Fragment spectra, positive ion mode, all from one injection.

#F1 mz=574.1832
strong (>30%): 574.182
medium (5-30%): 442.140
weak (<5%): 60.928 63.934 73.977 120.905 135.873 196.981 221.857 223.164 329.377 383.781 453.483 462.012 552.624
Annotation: Ion formula C22H32N5O11S+; adduct and structure open. A better scan would help confirm this. CE 10.

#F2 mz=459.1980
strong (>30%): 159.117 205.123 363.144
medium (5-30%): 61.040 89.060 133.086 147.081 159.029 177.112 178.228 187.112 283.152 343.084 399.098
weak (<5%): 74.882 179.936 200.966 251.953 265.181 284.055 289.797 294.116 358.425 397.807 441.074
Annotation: Ranked ion formulas (unconfirmed): C20H31N2O10+ (67% of fragment height). Assuming C20H31N2O10+: peaks explained: 363.144 C19H23O7+, 265.181 C16H25O3+, 205.123 C13H17O2+, 187.112 C13H15O+, 177.112 C8H17O4+, 159.117 C12H15+, 159.029 C6H7O5+, 147.081 C10H11O+, 133.086 C6H13O3+, 89.060 C4H9O2+. CE 15.

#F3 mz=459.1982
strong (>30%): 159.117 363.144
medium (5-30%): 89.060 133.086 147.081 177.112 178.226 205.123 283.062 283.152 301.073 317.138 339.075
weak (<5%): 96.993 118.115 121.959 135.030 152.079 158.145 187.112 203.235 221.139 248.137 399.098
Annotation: Fragments with one fitting formula: 159.117 C12H15+, 133.086 C6H13O3+, 89.060 C4H9O2+. Possible markers: 133.086 (polyethylene glycol unit). CE 15.

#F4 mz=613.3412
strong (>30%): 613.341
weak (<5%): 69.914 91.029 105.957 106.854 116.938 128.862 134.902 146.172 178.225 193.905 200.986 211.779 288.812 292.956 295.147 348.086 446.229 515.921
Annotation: Tentative composition C26H54NaO14+. Another ion of the same compound would help confirm this. CE 10.

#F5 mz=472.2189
strong (>30%): 279.160 [C16H23O4+]
medium (5-30%): 165.091 [C10H13O2+] 261.149 [C16H21O3+]
weak (<5%): 163.060 321.081 426.151 455.194
Annotation: [M+NH4]+ of C22H30O10; a weak lead is alpha-CEHC glucuronide, Cc1c(C)c2c(c(C)c1OC1OC(C(=O)O)C(O)C(O)C1O)CCC(C)(CCC(=O)O)O2 or something close to it. Class: Organooxygen compounds. (p = 0.57). CE 10.

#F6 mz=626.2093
strong (>30%): 626.209 [C28H36NO15+ (precursor)]
medium (5-30%): 450.176 [C22H28NO9+]
weak (<5%): 58.000 60.916 105.099 136.018 137.048 144.039 246.292 274.145 [C16H20NO3+] 312.778 427.922 519.663 555.807 557.392
Annotation: C28H36NO15+; most likely C28H35NO15 as [M+H]+. No structure assigned. A better scan would help confirm this. (p = 0.72). CE 10.

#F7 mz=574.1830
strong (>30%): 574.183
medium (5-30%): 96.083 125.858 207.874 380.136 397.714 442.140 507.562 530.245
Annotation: Ion formula C22H32N5O11S+; adduct and structure open. A better scan would help confirm this. CE 10.

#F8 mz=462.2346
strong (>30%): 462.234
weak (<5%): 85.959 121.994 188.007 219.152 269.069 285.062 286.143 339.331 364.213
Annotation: Ion formula C21H36NO10+; adduct and structure open. A better scan would help confirm this. CE 15.

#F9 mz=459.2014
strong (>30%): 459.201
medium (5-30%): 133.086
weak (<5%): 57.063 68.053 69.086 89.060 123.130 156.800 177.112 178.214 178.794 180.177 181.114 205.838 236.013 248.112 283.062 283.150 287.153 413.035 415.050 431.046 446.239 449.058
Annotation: Fragments with one fitting formula: 133.086 C6H13O3+, 89.060 C4H9O2+. Possible markers: 133.086 (polyethylene glycol unit), 89.060 (polyethylene glycol unit). CE 15.

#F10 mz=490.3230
strong (>30%): 490.323 [C21H48NO11+ (precursor)]
medium (5-30%): 473.297 [C21H45O11+]
weak (<5%): 51.897 62.995 87.949 103.075 [C5H11O2+] 147.102 [C7H15O3+] 207.936 241.807 286.886 300.235 308.148 330.928 368.193 381.415 383.072 385.794 455.107 459.810
Annotation: Tentative composition C21H48NO11+. This spectrum alone may not be enough to confirm it. (p = 0.64). CE 10.
Chance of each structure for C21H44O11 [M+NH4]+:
0.34 COCCOCCOCCOCCOCCOCCOCCOCCOCCOCCO
0.66 other

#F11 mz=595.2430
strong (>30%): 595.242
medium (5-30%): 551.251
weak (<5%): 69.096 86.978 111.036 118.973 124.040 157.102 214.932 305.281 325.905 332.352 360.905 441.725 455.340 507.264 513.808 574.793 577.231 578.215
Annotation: Ranked ion formulas (unconfirmed): C33H34F3N2O5+ (42% of fragment height). Assuming C33H34F3N2O5+: fragment formulas: 578.215 C33H31F3NO5+, 577.231 C33H32F3N2O4+, 551.251 C32H34F3N2O3+, 507.264 C31H34F3N2O+. CE 10.

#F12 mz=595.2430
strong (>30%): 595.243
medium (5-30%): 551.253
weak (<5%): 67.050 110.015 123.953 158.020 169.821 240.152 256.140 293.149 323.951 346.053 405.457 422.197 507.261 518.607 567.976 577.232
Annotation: Neutral losses: H2O to 577.232, CO2 to 551.253. CE 10.

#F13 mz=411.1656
strong (>30%): 411.165 [C20H27O9+ (precursor)]
medium (5-30%): 217.122 [C14H17O2+] 217.159 [C15H21O+] 235.097 [C13H15O4+] 235.133 [C14H19O3+] 393.155 [C20H25O8+]
weak (<5%): 64.943 66.065 108.137 120.121 135.831 139.024 [C3H7O6+] 175.112 [C12H15O+] 176.108 177.128 [C12H17O+] 193.122 [C12H17O2+] 219.137 235.169 [C15H23O2+] 245.014 249.798 269.728 272.929 282.246 336.078 358.930 388.090 390.105
Annotation: C20H27O9+; most likely C20H26O9 as [M+H]+. No structure assigned. (p = 0.77). CE 15.

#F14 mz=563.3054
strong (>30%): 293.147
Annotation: Ion formula C26H44N4NaO8+; adduct and structure open. A better scan would help confirm this. (p = 0.97). CE 15.

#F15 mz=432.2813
strong (>30%): 415.255 [C18H39O10+] 432.281 [C18H42NO10+ (precursor)]
medium (5-30%): 133.086 [C6H13O3+ (piece *CCOCCOCCO)] 178.226 405.123
weak (<5%): 98.019 99.866 114.871 115.985 128.989 131.021 161.987 203.777 253.172 259.883 263.763 267.295 350.289 361.768 364.878 377.967 397.153 397.188
Annotation: Likely Nonaethylene glycol, OCCOCCOCCOCCOCCOCCOCCOCCOCCO (C18H38O10, [M+NH4]+). A better scan would help confirm this. (p = 0.71). CE 10.
Chance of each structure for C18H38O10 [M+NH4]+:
0.71 Nonaethylene glycol, OCCOCCOCCOCCOCCOCCOCCOCCOCCO
0.29 other

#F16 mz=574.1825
strong (>30%): 442.140 [C17H24N5O7S+] 574.183 [C22H32N5O11S+ (precursor)]
medium (5-30%): 266.108 [C11H16N5OS+] 398.151
weak (<5%): 55.955 64.980 78.003 81.010 84.046 102.979 119.097 135.890 135.930 252.893 324.784 361.307 472.528
Annotation: C22H32N5O11S+; most likely C22H31N5O11S as [M+H]+. No structure assigned. A better scan would help confirm this. (p = 0.86). CE 15.

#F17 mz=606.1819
strong (>30%): 430.149 [C22H24NO8+] 606.181 [C28H32NO14+ (precursor)]
weak (<5%): 81.962 134.845 209.895 213.788 226.844 230.851 238.807 290.931 296.309 370.295 385.667 386.133 426.364 594.904
Annotation: Tentative composition C28H32NO14+. A better scan would help confirm this. (p = 0.86). CE 10.

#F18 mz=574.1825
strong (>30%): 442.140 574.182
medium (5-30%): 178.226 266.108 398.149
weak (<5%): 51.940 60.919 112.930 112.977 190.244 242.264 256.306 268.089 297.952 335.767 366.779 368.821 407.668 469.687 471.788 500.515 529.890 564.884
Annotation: Ion formula C22H32N5O11S+; adduct and structure open. A better scan would help confirm this. CE 15.

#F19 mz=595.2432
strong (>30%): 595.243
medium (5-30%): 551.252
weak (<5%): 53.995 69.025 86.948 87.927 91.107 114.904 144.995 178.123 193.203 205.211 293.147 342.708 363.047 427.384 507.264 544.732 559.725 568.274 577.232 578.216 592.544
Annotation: Neutral losses: NH3 to 578.216, H2O to 577.232. Ranked ion formulas (unconfirmed): C33H36N2NaO7+ (41% of fragment height). CE 10.

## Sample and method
Study organism: Homo sapiens
Study: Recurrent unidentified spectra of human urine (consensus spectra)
